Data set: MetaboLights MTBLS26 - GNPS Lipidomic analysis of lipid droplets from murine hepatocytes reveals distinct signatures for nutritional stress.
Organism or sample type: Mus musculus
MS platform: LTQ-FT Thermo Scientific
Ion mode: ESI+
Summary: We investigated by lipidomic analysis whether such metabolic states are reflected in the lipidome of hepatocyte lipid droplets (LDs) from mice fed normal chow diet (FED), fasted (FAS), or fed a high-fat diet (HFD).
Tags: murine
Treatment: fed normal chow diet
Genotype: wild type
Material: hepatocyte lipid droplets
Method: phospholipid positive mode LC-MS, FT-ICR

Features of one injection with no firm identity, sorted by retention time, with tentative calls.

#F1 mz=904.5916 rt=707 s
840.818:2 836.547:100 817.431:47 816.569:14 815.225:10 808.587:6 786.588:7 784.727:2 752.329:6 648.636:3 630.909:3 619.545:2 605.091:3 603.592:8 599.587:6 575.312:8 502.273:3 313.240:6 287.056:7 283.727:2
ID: Tentative composition C47H87NO13P+.
Peaks: 287.056: C15H11O6+; 603.592: C44H75+

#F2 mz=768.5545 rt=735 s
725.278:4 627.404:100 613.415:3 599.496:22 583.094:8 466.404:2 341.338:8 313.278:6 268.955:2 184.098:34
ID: Tentative composition C43H79NO8P+.
Peaks: 184.098: C9H14NO3+; 627.404: C34H60O8P+

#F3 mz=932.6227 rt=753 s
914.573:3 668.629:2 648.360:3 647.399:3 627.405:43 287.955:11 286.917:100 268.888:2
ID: Tentative composition C49H91NO13P+. Some main peaks are unassigned, so the spectrum may be mixed.

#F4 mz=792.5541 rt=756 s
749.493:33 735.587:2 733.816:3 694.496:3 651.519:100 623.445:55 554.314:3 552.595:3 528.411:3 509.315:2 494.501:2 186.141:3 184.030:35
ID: Tentative composition C45H79NO8P+. This scan alone may not settle the call.
Peaks: 623.445: C36H64O6P+

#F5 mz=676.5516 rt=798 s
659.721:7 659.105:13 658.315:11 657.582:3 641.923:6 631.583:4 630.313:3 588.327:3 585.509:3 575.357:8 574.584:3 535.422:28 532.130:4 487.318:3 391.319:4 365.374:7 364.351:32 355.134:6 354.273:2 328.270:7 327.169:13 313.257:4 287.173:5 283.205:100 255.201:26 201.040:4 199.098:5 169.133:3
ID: Tentative composition C41H74NO6+.
Peaks: 199.098: C10H15O4+; 201.040: C8H9O6+; 283.205: C20H27O+; 365.374: C25H49O+

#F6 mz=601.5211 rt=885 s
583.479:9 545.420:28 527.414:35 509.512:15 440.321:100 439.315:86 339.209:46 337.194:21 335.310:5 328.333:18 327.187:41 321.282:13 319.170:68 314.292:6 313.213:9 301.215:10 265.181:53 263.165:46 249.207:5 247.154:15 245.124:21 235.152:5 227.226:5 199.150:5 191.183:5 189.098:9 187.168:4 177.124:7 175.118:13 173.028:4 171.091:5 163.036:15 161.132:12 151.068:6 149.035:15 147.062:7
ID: Tentative composition C39H69O4+. Some main peaks are unassigned, so the spectrum may be mixed.

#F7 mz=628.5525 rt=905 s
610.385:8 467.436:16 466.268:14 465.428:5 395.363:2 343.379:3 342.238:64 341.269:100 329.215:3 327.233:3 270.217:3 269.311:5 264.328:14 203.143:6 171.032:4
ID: Tentative composition C37H74NO6+.
Peaks: 203.143: C14H19O+; 341.269: C20H37O4+; 465.428: C30H57O3+

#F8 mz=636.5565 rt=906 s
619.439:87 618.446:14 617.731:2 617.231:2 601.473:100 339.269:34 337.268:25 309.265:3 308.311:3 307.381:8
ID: Tentative composition C39H74NO5+. Some main peaks are unassigned, so the spectrum may be mixed.

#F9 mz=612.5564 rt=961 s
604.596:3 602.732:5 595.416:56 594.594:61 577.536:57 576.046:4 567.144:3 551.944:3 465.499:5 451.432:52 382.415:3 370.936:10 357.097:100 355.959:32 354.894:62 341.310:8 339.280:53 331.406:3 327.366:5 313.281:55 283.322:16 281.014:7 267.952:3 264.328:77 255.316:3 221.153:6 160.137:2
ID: Tentative composition C37H74NO5+. This scan alone may not settle the call. Some main peaks are unassigned, so the spectrum may be mixed.

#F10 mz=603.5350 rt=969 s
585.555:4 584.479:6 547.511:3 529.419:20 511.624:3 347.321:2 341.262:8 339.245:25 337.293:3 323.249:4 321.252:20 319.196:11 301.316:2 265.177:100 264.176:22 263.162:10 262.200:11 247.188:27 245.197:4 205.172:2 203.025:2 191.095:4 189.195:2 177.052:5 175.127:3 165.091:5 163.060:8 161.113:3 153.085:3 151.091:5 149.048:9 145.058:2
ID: Tentative composition C39H71O4+. Some main peaks are unassigned, so the spectrum may be mixed.

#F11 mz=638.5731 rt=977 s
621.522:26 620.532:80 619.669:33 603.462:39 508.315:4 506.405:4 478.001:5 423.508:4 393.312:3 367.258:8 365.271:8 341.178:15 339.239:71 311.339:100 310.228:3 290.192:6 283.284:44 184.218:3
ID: Tentative composition C39H76NO5+. This scan alone may not settle the call.

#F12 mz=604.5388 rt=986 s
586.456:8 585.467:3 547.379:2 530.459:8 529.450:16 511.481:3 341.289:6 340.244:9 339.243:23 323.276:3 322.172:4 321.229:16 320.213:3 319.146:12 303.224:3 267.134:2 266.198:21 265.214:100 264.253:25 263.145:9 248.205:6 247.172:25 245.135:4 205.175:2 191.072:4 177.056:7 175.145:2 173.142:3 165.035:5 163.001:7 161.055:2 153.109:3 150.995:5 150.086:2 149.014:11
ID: Tentative composition C39H71O4+. What was isolated is the M+1 isotope of that ion.

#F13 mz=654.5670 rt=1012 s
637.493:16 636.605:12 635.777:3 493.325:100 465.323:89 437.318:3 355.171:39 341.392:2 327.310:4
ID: Tentative composition C39H76NO6+. This scan alone may not settle the call. Some main peaks are unassigned, so the spectrum may be mixed.

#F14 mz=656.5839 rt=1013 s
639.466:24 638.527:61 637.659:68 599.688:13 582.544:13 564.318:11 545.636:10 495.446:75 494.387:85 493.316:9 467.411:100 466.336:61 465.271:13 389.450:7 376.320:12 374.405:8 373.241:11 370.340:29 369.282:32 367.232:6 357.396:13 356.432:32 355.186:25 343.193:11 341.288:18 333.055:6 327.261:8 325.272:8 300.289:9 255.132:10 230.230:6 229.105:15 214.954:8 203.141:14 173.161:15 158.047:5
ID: C39H78NO6+; most likely C39H74O6 as [M+NH4]+. No structure assigned. Some main peaks are unassigned, so the spectrum may be mixed.

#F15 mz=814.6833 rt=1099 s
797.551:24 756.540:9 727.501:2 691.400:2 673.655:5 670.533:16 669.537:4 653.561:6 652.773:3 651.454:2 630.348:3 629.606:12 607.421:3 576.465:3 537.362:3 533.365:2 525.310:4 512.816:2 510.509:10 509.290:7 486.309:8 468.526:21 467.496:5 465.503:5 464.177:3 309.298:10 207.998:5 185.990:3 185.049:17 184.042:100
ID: Tentative composition C51H90NO6+. What was isolated is the M+2 isotope of that ion.
